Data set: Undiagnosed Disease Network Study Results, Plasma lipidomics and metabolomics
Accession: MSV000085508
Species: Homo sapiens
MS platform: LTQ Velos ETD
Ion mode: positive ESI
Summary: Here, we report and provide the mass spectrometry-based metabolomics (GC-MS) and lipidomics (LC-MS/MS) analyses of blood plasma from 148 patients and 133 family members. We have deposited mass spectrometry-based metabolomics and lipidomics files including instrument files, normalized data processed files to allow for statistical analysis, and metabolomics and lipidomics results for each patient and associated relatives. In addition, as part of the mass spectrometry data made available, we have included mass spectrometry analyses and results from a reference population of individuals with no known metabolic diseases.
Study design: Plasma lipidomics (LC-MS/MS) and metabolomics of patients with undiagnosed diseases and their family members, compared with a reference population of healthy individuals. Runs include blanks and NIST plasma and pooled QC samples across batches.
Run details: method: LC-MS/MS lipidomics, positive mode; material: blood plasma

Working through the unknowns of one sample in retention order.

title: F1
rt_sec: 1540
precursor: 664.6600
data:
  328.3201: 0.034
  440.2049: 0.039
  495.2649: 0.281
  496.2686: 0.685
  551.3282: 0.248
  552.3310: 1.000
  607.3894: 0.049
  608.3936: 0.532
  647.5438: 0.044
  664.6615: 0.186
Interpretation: Tentative composition C43H86NO3+. Some main peaks are unassigned, so the spectrum may be mixed.

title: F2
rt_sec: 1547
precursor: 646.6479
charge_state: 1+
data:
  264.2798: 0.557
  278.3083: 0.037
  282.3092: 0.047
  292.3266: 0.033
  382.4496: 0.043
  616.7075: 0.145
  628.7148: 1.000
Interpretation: Composition C43H84NO2+; not identified further. This scan alone may not settle the call. Some main peaks are unassigned, so the spectrum may be mixed.

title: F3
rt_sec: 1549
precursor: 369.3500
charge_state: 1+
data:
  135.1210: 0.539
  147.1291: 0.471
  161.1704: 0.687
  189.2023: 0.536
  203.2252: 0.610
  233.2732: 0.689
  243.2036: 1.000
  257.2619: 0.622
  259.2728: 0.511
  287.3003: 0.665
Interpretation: Tentative composition C27H45+. This scan alone may not settle the call. Some main peaks are unassigned, so the spectrum may be mixed.

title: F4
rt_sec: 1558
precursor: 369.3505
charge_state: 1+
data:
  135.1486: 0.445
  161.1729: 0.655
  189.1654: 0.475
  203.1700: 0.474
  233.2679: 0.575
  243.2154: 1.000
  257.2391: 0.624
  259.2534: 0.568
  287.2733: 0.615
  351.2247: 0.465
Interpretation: Tentative composition C27H45+. This scan alone may not settle the call. Some main peaks are unassigned, so the spectrum may be mixed.

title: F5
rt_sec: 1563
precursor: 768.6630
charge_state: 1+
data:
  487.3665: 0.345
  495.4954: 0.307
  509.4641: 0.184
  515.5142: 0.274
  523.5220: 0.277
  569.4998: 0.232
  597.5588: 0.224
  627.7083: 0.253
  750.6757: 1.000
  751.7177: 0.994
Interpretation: Tentative composition C53H86NO2+. This scan alone may not settle the call.

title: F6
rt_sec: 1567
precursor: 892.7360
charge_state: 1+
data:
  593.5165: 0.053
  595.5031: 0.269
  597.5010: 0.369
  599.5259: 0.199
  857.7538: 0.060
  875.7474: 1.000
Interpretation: Tentative composition C57H98NO6+. This scan alone may not settle the call. Some main peaks are unassigned, so the spectrum may be mixed.

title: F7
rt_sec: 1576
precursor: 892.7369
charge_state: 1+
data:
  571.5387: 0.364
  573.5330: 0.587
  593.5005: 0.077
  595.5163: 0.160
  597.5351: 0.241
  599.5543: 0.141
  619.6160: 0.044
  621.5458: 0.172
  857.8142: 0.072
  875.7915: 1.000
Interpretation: Tentative composition C57H98NO6+. This scan alone may not settle the call.

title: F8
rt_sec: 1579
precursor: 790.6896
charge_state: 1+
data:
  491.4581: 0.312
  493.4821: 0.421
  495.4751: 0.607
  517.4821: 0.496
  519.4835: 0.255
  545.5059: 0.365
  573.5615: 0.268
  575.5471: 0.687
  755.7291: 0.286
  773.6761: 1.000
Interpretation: Composition C49H92NO6+; not identified further. This scan alone may not settle the call.

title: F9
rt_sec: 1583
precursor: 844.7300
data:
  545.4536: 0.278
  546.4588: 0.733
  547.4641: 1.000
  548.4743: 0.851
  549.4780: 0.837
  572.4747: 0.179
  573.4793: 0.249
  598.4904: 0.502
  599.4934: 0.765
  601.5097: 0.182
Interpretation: Tentative composition C53H96NO6+. What was isolated is the M+2 isotope of that ion.

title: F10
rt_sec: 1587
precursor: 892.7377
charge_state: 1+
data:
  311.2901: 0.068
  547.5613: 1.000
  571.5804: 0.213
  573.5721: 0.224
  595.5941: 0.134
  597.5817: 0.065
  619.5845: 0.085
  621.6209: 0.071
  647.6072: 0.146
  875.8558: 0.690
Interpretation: Tentative composition C57H98NO6+. This scan alone may not settle the call.

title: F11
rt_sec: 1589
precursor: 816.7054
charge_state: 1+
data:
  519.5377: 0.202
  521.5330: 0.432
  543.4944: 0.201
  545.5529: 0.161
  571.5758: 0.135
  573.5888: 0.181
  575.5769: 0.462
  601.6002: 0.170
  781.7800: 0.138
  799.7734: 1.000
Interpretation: Tentative composition C51H94NO6+.

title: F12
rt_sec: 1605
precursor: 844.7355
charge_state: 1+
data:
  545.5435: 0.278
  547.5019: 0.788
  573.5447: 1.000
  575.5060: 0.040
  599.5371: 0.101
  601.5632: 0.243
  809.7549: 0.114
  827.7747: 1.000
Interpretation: Composition C53H98NO6+; not identified further. This scan alone may not settle the call. Some main peaks are unassigned, so the spectrum may be mixed.

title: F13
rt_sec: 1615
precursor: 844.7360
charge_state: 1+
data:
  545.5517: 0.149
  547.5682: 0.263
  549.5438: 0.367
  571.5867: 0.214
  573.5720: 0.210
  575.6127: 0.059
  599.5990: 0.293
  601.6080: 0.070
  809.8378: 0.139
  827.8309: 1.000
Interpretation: Composition C53H98NO6+; not identified further. This scan alone may not settle the call.

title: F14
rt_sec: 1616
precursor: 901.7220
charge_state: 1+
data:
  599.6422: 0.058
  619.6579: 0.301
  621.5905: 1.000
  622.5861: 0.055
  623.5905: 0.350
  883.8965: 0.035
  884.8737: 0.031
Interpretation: Composition C57H98NaO6+; not identified further. This scan alone may not settle the call.

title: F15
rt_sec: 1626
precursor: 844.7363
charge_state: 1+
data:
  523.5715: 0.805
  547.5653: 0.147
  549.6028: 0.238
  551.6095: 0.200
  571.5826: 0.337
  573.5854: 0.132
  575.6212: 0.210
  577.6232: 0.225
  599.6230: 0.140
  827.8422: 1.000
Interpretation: Composition C53H98NO6+; not identified further. This scan alone may not settle the call.

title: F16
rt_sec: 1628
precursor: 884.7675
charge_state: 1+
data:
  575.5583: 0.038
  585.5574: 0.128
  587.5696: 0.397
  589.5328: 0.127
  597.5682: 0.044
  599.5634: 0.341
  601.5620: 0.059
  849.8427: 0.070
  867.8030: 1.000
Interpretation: Tentative composition C56H102NO6+. Some main peaks are unassigned, so the spectrum may be mixed.

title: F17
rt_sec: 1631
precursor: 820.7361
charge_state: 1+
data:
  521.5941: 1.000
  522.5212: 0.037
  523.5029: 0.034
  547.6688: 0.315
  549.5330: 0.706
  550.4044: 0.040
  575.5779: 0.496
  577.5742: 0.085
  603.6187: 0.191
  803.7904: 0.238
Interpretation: Tentative composition C51H98NO6+.

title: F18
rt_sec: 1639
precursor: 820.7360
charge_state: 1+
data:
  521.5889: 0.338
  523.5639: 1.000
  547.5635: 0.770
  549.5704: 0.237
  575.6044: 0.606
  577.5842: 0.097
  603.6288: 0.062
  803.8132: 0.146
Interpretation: Tentative composition C51H98NO6+. This scan alone may not settle the call.

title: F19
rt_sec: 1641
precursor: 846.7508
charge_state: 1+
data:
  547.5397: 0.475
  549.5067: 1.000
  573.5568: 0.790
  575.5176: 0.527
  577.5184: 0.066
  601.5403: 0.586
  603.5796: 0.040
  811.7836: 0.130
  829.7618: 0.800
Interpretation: Tentative composition C53H100NO6+.

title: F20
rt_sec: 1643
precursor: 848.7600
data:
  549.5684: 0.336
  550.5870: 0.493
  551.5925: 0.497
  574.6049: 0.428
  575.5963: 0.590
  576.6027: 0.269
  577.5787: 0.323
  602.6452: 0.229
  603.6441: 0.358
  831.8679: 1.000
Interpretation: Tentative composition C53H100NO6+. What was isolated is the M+2 isotope of that ion.

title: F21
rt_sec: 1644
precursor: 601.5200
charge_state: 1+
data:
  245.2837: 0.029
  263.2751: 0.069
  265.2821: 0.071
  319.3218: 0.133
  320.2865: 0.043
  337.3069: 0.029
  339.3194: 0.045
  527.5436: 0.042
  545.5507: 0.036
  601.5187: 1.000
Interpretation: Tentative composition C39H69O4+. This scan alone may not settle the call.

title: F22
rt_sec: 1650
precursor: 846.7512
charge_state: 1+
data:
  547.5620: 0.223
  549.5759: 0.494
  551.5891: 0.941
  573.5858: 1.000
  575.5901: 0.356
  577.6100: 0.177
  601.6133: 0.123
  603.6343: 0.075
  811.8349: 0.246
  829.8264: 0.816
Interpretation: Composition C53H100NO6+; not identified further. This scan alone may not settle the call.

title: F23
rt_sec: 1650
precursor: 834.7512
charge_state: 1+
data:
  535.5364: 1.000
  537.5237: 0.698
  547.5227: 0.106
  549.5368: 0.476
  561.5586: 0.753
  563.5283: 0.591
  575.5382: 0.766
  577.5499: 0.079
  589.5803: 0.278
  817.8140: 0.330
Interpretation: Tentative composition C52H100NO6+.

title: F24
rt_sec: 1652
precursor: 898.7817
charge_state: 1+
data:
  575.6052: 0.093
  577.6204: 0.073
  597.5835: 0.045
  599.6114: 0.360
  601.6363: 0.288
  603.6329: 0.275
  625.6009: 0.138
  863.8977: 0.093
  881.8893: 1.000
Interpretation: Composition C57H104NO6+; not identified further. This scan alone may not settle the call.

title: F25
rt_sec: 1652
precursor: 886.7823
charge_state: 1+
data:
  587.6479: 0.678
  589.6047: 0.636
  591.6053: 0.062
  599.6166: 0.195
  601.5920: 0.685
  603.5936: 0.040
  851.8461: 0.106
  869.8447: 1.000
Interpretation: Composition C56H104NO6+; not identified further. This scan alone may not settle the call.

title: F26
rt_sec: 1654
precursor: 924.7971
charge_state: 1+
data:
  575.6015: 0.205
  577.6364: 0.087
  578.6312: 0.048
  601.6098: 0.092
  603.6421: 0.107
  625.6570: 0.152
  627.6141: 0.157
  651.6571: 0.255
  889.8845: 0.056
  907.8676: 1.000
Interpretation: Tentative composition C59H106NO6+. Some main peaks are unassigned, so the spectrum may be mixed.

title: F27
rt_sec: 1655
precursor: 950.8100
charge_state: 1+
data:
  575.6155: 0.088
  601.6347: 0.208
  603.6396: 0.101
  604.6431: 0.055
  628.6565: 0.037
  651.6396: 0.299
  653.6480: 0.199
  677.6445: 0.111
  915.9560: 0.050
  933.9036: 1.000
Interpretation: Tentative composition C61H108NO6+. This scan alone may not settle the call. Some main peaks are unassigned, so the spectrum may be mixed.

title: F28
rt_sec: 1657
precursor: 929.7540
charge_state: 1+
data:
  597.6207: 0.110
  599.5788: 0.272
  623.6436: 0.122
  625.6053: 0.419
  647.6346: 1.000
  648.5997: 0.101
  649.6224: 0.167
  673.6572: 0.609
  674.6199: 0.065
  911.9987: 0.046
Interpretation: Composition C59H102NaO6+; not identified further. This scan alone may not settle the call.

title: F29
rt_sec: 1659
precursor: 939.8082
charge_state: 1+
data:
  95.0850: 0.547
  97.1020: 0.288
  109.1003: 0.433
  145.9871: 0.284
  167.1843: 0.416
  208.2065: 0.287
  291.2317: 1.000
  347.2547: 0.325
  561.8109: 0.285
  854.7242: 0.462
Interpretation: Tentative composition C59H107N2O6+. Another ion of the same compound would help confirm this.

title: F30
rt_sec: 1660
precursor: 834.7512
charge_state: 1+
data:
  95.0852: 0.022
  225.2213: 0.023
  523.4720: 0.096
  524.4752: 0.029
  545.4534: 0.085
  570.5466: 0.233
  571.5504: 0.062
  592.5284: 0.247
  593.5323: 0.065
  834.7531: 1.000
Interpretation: Tentative composition C52H100NO6+. This scan alone may not settle the call.
Fragment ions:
834.7531: precursor
592.5284: C37H70NO4+
570.5466: C35H72NO4+
523.4720: C33H63O4+
225.2213: C15H29O+
95.0852: C7H11+

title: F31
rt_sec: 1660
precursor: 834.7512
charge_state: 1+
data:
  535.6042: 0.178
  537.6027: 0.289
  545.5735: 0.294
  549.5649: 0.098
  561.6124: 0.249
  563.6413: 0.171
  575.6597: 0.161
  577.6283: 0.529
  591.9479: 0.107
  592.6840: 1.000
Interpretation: Tentative composition C52H100NO6+.

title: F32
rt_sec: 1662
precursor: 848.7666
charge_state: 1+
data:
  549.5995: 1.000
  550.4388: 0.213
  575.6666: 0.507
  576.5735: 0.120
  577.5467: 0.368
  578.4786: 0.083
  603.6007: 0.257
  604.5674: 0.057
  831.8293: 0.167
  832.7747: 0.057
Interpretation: Tentative composition C53H102NO6+. This scan alone may not settle the call.

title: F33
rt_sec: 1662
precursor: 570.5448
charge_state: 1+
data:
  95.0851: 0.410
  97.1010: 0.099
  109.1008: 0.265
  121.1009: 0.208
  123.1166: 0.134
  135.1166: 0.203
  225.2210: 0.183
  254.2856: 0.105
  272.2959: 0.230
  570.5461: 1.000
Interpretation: Tentative composition C35H72NO4+. This scan alone may not settle the call.
Fragment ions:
570.5461: precursor
225.2210: C15H29O+
135.1166: C10H15+
123.1166: C9H15+
121.1009: C9H13+
109.1008: C8H13+
97.1010: C7H13+
95.0851: C7H11+

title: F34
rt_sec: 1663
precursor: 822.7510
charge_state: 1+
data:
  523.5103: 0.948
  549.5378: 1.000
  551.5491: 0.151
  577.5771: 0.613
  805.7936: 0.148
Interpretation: Tentative composition C51H100NO6+. This scan alone may not settle the call.
